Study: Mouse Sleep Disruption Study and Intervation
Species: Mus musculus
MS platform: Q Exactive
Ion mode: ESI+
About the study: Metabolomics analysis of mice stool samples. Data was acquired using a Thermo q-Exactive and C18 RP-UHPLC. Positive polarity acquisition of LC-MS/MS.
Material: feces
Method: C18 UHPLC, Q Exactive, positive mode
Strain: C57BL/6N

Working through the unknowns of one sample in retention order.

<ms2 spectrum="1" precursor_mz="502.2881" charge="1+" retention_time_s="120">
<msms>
<Peak x="70.0655" y="23" label="C4H8N+"/>
<Peak x="72.0811" y="47" label="C4H10N+"/>
<Peak x="84.0445" y="12" label="C4H6NO+"/>
<Peak x="86.0965" y="100" label="C5H12N+"/>
<Peak x="110.0714" y="11" label="C5H8N3+"/>
<Peak x="129.1022" y="11"/>
<Peak x="136.0757" y="12" label="C8H10NO+"/>
<Peak x="143.1180" y="18" label="C7H15N2O+"/>
<Peak x="171.1129" y="16" label="C8H15N2O2+"/>
<Peak x="242.1498" y="14" label="C11H20N3O3+"/>
</msms>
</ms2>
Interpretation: Tentative composition C22H40N5O8+. Estimated probability 0.68.

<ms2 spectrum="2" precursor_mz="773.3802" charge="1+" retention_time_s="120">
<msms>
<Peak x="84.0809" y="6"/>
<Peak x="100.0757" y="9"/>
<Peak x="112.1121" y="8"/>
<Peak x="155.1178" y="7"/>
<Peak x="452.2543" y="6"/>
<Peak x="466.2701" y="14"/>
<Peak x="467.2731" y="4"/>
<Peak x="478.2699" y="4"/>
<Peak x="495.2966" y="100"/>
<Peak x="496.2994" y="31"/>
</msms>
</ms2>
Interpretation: Small ions: 112.1121 C7H14N+, 84.0809 C5H10N+.

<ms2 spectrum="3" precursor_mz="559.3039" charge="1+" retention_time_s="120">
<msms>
<Peak x="70.0655" y="32" label="C4H8N+"/>
<Peak x="72.0811" y="75" label="C4H10N+"/>
<Peak x="86.0966" y="100" label="C5H12N+"/>
<Peak x="102.0550" y="16" label="C4H8NO2+"/>
<Peak x="136.0758" y="28" label="C8H10NO+"/>
<Peak x="185.1648" y="16" label="C10H21N2O+"/>
<Peak x="186.1237" y="54" label="C8H16N3O2+"/>
<Peak x="214.1188" y="35" label="C9H16N3O3+"/>
<Peak x="215.1396" y="15" label="C10H19N2O3+"/>
<Peak x="313.1861" y="17"/>
</msms>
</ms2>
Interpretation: Tentative composition C24H43N6O9+. This scan alone may not settle the call. Estimated probability 0.72.

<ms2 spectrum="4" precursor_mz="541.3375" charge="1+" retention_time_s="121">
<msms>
<Peak x="70.0655" y="10" label="C4H8N+"/>
<Peak x="86.0965" y="10" label="C5H12N+"/>
<Peak x="112.1121" y="34" label="C7H14N+"/>
<Peak x="129.1386" y="32" label="C7H17N2+"/>
<Peak x="151.0754" y="10" label="C9H11O2+"/>
<Peak x="191.0702" y="100" label="C11H11O3+"/>
<Peak x="192.0737" y="11"/>
<Peak x="248.1278" y="20" label="C14H18NO3+"/>
<Peak x="377.2548" y="12" label="C20H33N4O3+ (C10H12O2 lost)"/>
<Peak x="541.3384" y="56" label="C30H45N4O5+ precursor"/>
</msms>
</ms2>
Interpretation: Ion C30H45N4O5+, likely [M+H]+ of C30H44N4O5; structure open. Estimated probability 0.89.

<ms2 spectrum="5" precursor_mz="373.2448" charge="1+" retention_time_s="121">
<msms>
<Peak x="70.0655" y="13" label="C4H8N+"/>
<Peak x="72.0811" y="15" label="C4H10N+"/>
<Peak x="86.0965" y="100" label="C5H12N+"/>
<Peak x="132.1019" y="35" label="C6H14NO2+"/>
<Peak x="143.1180" y="17" label="C7H15N2O+"/>
<Peak x="171.1129" y="13" label="C8H15N2O2+"/>
<Peak x="196.1444" y="26" label="C10H18N3O+ (C7H15NO4 lost)"/>
<Peak x="197.1288" y="19" label="C10H17N2O2+ (C7H16N2O3 lost)"/>
<Peak x="203.1391" y="11" label="C9H19N2O3+ (C8H14N2O2 lost)"/>
<Peak x="214.1550" y="13" label="C10H20N3O2+ (C7H13NO3 lost)"/>
</msms>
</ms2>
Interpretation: Tentatively Gln-Leu-Ile, CCC(C)C(NC(=O)C(CC(C)C)NC(=O)C(N)CCC(N)=O)C(=O)O or a related isomer (C17H32N4O5, [M+H]+). Estimated probability 0.52.
Chance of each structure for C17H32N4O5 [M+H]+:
8% Gln-Ile-Leu, CCC(C)C(NC(=O)C(N)CCC(N)=O)C(=O)NC(CC(C)C)C(=O)O
5% Gln-Leu-Ile, CCC(C)C(NC(=O)C(CC(C)C)NC(=O)C(N)CCC(N)=O)C(=O)O
5% Gln-Leu-Leu, CC(C)CC(NC(=O)C(CC(C)C)NC(=O)C(N)CCC(N)=O)C(=O)O
82% something else

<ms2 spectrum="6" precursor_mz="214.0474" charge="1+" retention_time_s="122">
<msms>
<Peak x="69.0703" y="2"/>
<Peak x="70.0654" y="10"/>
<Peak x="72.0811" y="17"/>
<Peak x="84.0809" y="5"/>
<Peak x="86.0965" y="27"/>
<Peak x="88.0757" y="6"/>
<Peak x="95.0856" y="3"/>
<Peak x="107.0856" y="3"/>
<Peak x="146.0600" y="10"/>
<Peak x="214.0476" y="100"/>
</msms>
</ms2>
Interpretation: Tentative composition C10H9NNaO3+.

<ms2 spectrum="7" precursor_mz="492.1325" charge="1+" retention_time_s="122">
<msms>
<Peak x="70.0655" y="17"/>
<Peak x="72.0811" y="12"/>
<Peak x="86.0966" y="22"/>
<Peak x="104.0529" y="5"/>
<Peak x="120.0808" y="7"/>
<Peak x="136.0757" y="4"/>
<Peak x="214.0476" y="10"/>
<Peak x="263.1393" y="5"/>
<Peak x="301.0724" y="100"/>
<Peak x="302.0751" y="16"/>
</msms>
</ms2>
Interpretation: Small ions: 86.0966 C5H12N+, 72.0811 C4H10N+, 70.0655 C4H8N+.

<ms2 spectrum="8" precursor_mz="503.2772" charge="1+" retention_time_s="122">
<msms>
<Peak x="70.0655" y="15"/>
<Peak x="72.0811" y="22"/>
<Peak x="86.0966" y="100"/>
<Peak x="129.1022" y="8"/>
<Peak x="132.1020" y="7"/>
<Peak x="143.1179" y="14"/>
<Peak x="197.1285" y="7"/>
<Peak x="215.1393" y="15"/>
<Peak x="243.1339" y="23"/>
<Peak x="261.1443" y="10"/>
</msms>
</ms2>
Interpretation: Small ions: 86.0966 C5H12N+, 72.0811 C4H10N+, 70.0655 C4H8N+.

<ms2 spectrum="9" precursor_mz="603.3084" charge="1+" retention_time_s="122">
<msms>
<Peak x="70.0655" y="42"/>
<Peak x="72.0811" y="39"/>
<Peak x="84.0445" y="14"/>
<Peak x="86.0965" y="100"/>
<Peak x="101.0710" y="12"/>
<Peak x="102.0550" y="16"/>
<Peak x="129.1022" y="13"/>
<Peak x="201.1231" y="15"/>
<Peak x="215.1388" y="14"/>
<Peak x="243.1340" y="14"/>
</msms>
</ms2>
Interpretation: Small ions: 102.0550 C4H8NO2+, 101.0710 C4H9N2O+, 86.0965 C5H12N+, 84.0445 C4H6NO+, 72.0811 C4H10N+, 70.0655 C4H8N+.

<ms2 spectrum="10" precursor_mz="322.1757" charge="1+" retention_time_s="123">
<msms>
<Peak x="70.0655" y="22" label="C4H8N+"/>
<Peak x="72.0811" y="100" label="C4H10N+"/>
<Peak x="86.0965" y="48" label="C5H12N+"/>
<Peak x="120.0808" y="51"/>
<Peak x="129.1022" y="55"/>
<Peak x="143.1180" y="12" label="C7H15N2O+ (C9H9NO3 lost)"/>
<Peak x="157.0973" y="20" label="C7H13N2O2+ (C9H11NO2 lost)"/>
<Peak x="164.1072" y="13" label="C10H14NO+ (C6H10N2O3 lost)"/>
<Peak x="166.0864" y="45" label="C9H12NO2+ (C7H12N2O2 lost)"/>
<Peak x="223.1079" y="22" label="C11H15N2O3+ (C5H9NO lost)"/>
</msms>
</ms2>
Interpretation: Tentatively Val-Gly-Phe, CC(C)C(N)C(=O)NCC(=O)NC(Cc1ccccc1)C(=O)O or a related isomer (C16H23N3O4, [M+H]+). Class: Polypeptides. Estimated probability 0.64.
Chance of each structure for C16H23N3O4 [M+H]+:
64% Val-Gly-Phe, CC(C)C(N)C(=O)NCC(=O)NC(Cc1ccccc1)C(=O)O
36% something else

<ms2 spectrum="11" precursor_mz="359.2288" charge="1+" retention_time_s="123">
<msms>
<Peak x="70.0655" y="40" label="C4H8N+"/>
<Peak x="72.0811" y="14" label="C4H10N+"/>
<Peak x="86.0965" y="100" label="C5H12N+"/>
<Peak x="104.0528" y="13"/>
<Peak x="132.1019" y="15" label="C6H14NO2+"/>
<Peak x="155.1179" y="17" label="C8H15N2O+"/>
<Peak x="183.1128" y="16" label="C9H15N2O2+ (C7H16N2O3 lost)"/>
<Peak x="200.1394" y="76" label="C9H18N3O2+ (C7H13NO3 lost)"/>
<Peak x="228.1344" y="16" label="C10H18N3O3+ (C6H13NO2 lost)"/>
<Peak x="229.1549" y="29" label="C11H21N2O3+ (C5H10N2O2 lost)"/>
</msms>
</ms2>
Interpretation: Tentatively Asn-Leu-Ile, CCC(C)C(NC(=O)C(CC(C)C)NC(=O)C(N)CC(N)=O)C(=O)O or a related isomer (C16H30N4O5, [M+H]+). Class: Polypeptides. Estimated probability 0.52.

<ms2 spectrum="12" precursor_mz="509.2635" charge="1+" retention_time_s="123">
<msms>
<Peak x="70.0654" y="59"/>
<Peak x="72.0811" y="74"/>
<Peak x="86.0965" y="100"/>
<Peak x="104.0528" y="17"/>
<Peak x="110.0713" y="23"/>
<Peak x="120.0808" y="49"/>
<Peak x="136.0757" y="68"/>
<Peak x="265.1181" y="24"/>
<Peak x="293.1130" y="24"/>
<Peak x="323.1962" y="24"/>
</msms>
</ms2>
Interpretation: Tentative formulas, best first: C29H37N2O6+ 0.16. Small ions: 86.0965 C5H12N+, 72.0811 C4H10N+, 70.0654 C4H8N+.

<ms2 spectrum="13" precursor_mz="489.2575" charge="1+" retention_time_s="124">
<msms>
<Peak x="70.0655" y="25" label="C4H8N+"/>
<Peak x="72.0811" y="29" label="C4H10N+"/>
<Peak x="84.0445" y="11" label="C4H6NO+"/>
<Peak x="86.0966" y="100" label="C5H12N+"/>
<Peak x="102.0550" y="12" label="C4H8NO2+"/>
<Peak x="132.1019" y="11" label="C6H14NO2+"/>
<Peak x="201.1233" y="15" label="C9H17N2O3+"/>
<Peak x="215.1392" y="11" label="C10H19N2O3+"/>
<Peak x="229.1184" y="12" label="C10H17N2O4+"/>
<Peak x="243.1337" y="15" label="C11H19N2O4+"/>
</msms>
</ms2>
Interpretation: Ion C21H37N4O9+, likely [M+H]+ of C21H36N4O9; structure open. This scan alone may not settle the call. Estimated probability 0.84.

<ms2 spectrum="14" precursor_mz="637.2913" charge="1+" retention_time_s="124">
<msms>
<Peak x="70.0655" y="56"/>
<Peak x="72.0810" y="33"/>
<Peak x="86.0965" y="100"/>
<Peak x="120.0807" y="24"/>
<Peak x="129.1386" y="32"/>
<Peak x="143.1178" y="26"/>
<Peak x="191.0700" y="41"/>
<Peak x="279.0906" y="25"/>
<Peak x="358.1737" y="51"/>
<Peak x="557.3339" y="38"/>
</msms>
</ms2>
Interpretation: Tentative formulas, best first: C26H45N4O14+ 0.12. Losses from the precursor: SO3 to 557.3339. Small ions: 129.1386 C7H17N2+, 86.0965 C5H12N+, 72.0810 C4H10N+, 70.0655 C4H8N+.

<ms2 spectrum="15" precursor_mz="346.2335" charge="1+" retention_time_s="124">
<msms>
<Peak x="70.0655" y="6" label="C4H8N+"/>
<Peak x="72.0811" y="10" label="C4H10N+"/>
<Peak x="74.0603" y="8" label="C3H8NO+"/>
<Peak x="86.0965" y="34" label="C5H12N+"/>
<Peak x="101.0710" y="16" label="C4H9N2O+"/>
<Peak x="120.0808" y="7"/>
<Peak x="143.1177" y="6" label="C7H15N2O+"/>
<Peak x="187.1441" y="100" label="C9H19N2O2+ (C7H13NO3 lost)"/>
<Peak x="188.1476" y="11"/>
<Peak x="215.1392" y="21" label="C10H19N2O3+ (C6H13NO2 lost)"/>
</msms>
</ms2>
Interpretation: Tentatively Thr-Leu-Ile, CCC(C)C(NC(=O)C(CC(C)C)NC(=O)C(N)C(C)O)C(=O)O or a related isomer (C16H31N3O5, [M+H]+). Estimated probability 0.52.
Chance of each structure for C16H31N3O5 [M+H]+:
13% Thr-Ile-Ile, CCC(C)C(NC(=O)C(NC(=O)C(N)C(C)O)C(C)CC)C(=O)O
7% Thr-Ile-Leu, CCC(C)C(NC(=O)C(N)C(C)O)C(=O)NC(CC(C)C)C(=O)O
5% Thr-Leu-Ile, CCC(C)C(NC(=O)C(CC(C)C)NC(=O)C(N)C(C)O)C(=O)O
75% something else

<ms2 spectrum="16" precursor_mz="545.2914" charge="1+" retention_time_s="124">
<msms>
<Peak x="70.0655" y="38" label="C4H8N+"/>
<Peak x="72.0811" y="46" label="C4H10N+"/>
<Peak x="84.0446" y="10" label="C4H6NO+"/>
<Peak x="86.0966" y="100" label="C5H12N+"/>
<Peak x="102.0549" y="10" label="C4H8NO2+"/>
<Peak x="187.0717" y="13"/>
<Peak x="187.1077" y="34" label="C8H15N2O3+"/>
<Peak x="213.1600" y="12" label="C11H21N2O2+"/>
<Peak x="215.1389" y="11" label="C10H19N2O3+"/>
<Peak x="244.0926" y="21" label="C9H14N3O5+"/>
</msms>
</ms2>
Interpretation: Ion C23H41N6O9+, likely [M+H]+ of C23H40N6O9; structure open. This scan alone may not settle the call. Estimated probability 0.85.

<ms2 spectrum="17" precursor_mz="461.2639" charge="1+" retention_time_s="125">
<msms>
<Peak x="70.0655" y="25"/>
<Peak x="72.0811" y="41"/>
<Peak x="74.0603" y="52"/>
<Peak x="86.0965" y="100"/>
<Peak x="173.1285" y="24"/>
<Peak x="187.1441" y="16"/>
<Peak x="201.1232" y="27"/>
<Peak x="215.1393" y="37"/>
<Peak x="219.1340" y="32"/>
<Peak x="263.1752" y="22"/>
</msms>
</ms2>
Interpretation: Tentative formulas, best first: C25H37N2O6+ 0.22. Small ions: 86.0965 C5H12N+, 74.0603 C3H8NO+, 72.0811 C4H10N+, 70.0655 C4H8N+.

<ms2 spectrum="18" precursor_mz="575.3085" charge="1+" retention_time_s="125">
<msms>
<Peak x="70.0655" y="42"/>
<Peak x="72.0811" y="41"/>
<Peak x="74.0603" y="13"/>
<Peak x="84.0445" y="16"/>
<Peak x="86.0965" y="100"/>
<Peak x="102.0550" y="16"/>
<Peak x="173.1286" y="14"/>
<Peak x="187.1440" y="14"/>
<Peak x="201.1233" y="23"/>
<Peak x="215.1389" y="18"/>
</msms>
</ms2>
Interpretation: Small ions: 102.0550 C4H8NO2+, 86.0965 C5H12N+, 84.0445 C4H6NO+, 74.0603 C3H8NO+, 72.0811 C4H10N+, 70.0655 C4H8N+.

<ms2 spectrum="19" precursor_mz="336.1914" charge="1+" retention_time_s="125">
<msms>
<Peak x="70.0655" y="7" label="C4H8N+"/>
<Peak x="72.0811" y="73" label="C4H10N+"/>
<Peak x="86.0965" y="17" label="C5H12N+"/>
<Peak x="120.0808" y="26"/>
<Peak x="123.0440" y="8" label="C7H7O2+"/>
<Peak x="143.1179" y="100" label="C7H15N2O+ (C10H11NO3 lost)"/>
<Peak x="144.1217" y="7"/>
<Peak x="166.0863" y="25" label="C9H12NO2+ (C8H14N2O2 lost)"/>
<Peak x="171.1128" y="34" label="C8H15N2O2+ (C9H11NO2 lost)"/>
<Peak x="175.0755" y="6" label="C11H11O2+ (C6H15N3O2 lost)"/>
</msms>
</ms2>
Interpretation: Tentatively Ala-Val-Phe, CC(N)C(=O)NC(C(=O)NC(Cc1ccccc1)C(=O)O)C(C)C or a related isomer (C17H25N3O4, [M+H]+). Estimated probability 0.53.
Chance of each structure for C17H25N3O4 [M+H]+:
25% Ala-Val-Phe, CC(N)C(=O)NC(C(=O)NC(Cc1ccccc1)C(=O)O)C(C)C
7% Val-Ala-Phe, CC(NC(=O)C(N)C(C)C)C(=O)NC(Cc1ccccc1)C(=O)O
68% something else

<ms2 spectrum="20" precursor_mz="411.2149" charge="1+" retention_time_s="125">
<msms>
<Peak x="70.0643" y="29" label="C4H8N+"/>
<Peak x="72.0799" y="26" label="C4H10N+"/>
<Peak x="86.0952" y="70"/>
<Peak x="120.0808" y="68"/>
<Peak x="136.0757" y="32" label="C8H10NO+"/>
<Peak x="164.1070" y="33" label="C10H14NO+"/>
<Peak x="198.0912" y="26" label="C13H12NO+"/>
<Peak x="200.1267" y="34"/>
<Peak x="357.1810" y="100" label="C20H25N2O4+ (3 H2O lost)"/>
<Peak x="358.1843" y="27"/>
</msms>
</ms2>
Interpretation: Tentative composition C20H31N2O7+. This scan alone may not settle the call. Estimated probability 0.60.

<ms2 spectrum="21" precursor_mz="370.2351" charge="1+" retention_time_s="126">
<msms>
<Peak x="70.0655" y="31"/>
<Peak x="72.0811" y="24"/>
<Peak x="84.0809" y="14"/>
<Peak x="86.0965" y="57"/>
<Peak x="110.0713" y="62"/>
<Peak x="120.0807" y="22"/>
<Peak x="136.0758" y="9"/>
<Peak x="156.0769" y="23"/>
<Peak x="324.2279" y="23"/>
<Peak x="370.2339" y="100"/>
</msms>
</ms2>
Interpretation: Tentative formulas, best first: C18H32N3O5+ 0.30. Small ions: 86.0965 C5H12N+, 84.0809 C5H10N+, 72.0811 C4H10N+, 70.0655 C4H8N+.

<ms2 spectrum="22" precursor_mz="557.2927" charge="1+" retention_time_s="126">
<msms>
<Peak x="70.0654" y="100" label="C4H8N+"/>
<Peak x="72.0810" y="29" label="C4H10N+"/>
<Peak x="86.0965" y="87" label="C5H12N+"/>
<Peak x="195.0762" y="33" label="C9H11N2O3+"/>
<Peak x="201.1233" y="24" label="C9H17N2O3+"/>
<Peak x="212.1031" y="42" label="C9H14N3O3+"/>
<Peak x="213.0871" y="24"/>
<Peak x="229.1543" y="17" label="C11H21N2O3+"/>
<Peak x="292.0918" y="16" label="C13H14N3O5+"/>
<Peak x="310.1017" y="15"/>
</msms>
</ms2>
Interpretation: Ion C24H41N6O9+, likely [M+H]+ of C24H40N6O9; structure open. Estimated probability 0.75.

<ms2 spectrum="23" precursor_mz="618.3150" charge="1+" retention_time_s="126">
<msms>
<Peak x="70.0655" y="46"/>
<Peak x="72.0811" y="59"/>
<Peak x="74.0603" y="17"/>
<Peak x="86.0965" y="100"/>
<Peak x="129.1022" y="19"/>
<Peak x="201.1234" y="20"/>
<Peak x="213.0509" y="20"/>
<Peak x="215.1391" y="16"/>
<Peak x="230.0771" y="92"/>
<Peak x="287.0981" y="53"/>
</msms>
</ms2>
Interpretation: Small ions: 86.0965 C5H12N+, 74.0603 C3H8NO+, 72.0811 C4H10N+, 70.0655 C4H8N+.

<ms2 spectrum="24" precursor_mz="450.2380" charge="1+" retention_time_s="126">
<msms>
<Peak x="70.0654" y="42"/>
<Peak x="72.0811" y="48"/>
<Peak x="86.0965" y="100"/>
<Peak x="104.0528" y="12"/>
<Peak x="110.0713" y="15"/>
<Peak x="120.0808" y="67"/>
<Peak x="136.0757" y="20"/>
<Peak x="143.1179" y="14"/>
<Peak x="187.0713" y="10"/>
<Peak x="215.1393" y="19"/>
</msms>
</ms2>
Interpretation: Tentative formulas, best first: C26H32N3O4+ 0.36. Small ions: 86.0965 C5H12N+, 72.0811 C4H10N+, 70.0654 C4H8N+.

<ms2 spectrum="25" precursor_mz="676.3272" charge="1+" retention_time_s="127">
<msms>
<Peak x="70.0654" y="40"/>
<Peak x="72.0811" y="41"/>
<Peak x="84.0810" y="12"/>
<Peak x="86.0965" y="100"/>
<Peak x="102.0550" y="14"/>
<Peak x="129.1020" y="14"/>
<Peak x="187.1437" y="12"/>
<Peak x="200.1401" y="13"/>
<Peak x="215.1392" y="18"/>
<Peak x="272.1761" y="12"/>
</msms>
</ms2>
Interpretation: Small ions: 102.0550 C4H8NO2+, 86.0965 C5H12N+, 84.0810 C5H10N+, 72.0811 C4H10N+, 70.0654 C4H8N+.

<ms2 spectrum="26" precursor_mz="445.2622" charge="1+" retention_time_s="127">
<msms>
<Peak x="70.0655" y="16" label="C4H8N+"/>
<Peak x="72.0811" y="21" label="C4H10N+"/>
<Peak x="86.0965" y="100" label="C5H12N+"/>
<Peak x="120.0808" y="7"/>
<Peak x="129.1022" y="7"/>
<Peak x="132.1019" y="8" label="C6H14NO2+"/>
<Peak x="186.1234" y="8" label="C8H16N3O2+"/>
<Peak x="203.1391" y="12" label="C9H19N2O3+"/>
<Peak x="215.1392" y="19" label="C10H19N2O3+"/>
<Peak x="243.1338" y="17" label="C11H19N2O4+"/>
</msms>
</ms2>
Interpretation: Tentative composition C20H37N4O7+. This scan alone may not settle the call. Estimated probability 0.63.

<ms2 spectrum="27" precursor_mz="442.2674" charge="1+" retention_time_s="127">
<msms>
<Peak x="70.0654" y="100" label="C4H8N+"/>
<Peak x="72.0811" y="55" label="C4H10N+"/>
<Peak x="86.0965" y="75" label="C5H12N+"/>
<Peak x="116.0706" y="29" label="C5H10NO2+"/>
<Peak x="155.0815" y="16" label="C7H11N2O2+"/>
<Peak x="200.1393" y="88" label="C9H18N3O2+"/>
<Peak x="215.1392" y="69" label="C10H19N2O3+"/>
<Peak x="228.1343" y="57" label="C10H18N3O3+"/>
<Peak x="229.1551" y="50" label="C11H21N2O3+"/>
<Peak x="327.2024" y="25" label="C15H27N4O4+ (C5H9NO2 lost)"/>
</msms>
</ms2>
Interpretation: Ion C20H36N5O6+, likely [M+H]+ of C20H35N5O6; structure open. Estimated probability 0.90.
Chance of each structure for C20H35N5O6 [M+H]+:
10% CCC(C)C(NC(=O)C(N)CC(N)=O)C(=O)NC(C(=O)N1CCCC1C(=O)O)C(C)C (in silico)
3% CC(C)CC(NC(=O)C(N)CC(N)=O)C(=O)NC(C(=O)N1CCCC1C(=O)O)C(C)C (in silico)
87% something else

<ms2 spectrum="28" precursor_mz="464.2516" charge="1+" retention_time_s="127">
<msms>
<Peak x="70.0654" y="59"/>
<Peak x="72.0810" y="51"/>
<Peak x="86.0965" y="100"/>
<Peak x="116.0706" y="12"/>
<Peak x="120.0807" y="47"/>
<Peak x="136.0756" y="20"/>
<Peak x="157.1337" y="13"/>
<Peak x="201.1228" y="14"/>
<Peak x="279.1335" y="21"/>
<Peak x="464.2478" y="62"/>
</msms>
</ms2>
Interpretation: Small ions: 116.0706 C5H10NO2+, 86.0965 C5H12N+, 72.0810 C4H10N+, 70.0654 C4H8N+.

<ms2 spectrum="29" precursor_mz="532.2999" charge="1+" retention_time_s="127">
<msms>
<Peak x="70.0655" y="21" label="C4H8N+"/>
<Peak x="72.0811" y="22" label="C4H10N+"/>
<Peak x="86.0965" y="100" label="C5H12N+"/>
<Peak x="110.0713" y="18" label="C5H8N3+"/>
<Peak x="143.1180" y="10" label="C7H15N2O+"/>
<Peak x="173.1285" y="23" label="C8H17N2O2+"/>
<Peak x="201.0870" y="12" label="C8H13N2O4+"/>
<Peak x="201.1232" y="26" label="C9H17N2O3+"/>
<Peak x="215.1390" y="14" label="C10H19N2O3+"/>
<Peak x="243.1337" y="11" label="C11H19N2O4+"/>
</msms>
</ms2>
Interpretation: Ion C23H42N5O9+, likely [M+H]+ of C23H41N5O9; structure open. This scan alone may not settle the call. Estimated probability 0.74.

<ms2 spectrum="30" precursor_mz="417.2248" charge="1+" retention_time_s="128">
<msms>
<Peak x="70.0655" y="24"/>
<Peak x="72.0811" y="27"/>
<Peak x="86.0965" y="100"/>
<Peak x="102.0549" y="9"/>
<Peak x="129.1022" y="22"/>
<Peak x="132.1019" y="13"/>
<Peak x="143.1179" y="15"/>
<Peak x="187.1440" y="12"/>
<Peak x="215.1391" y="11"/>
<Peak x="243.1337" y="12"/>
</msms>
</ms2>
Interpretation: Small ions: 102.0549 C4H8NO2+, 86.0965 C5H12N+, 72.0811 C4H10N+, 70.0655 C4H8N+.
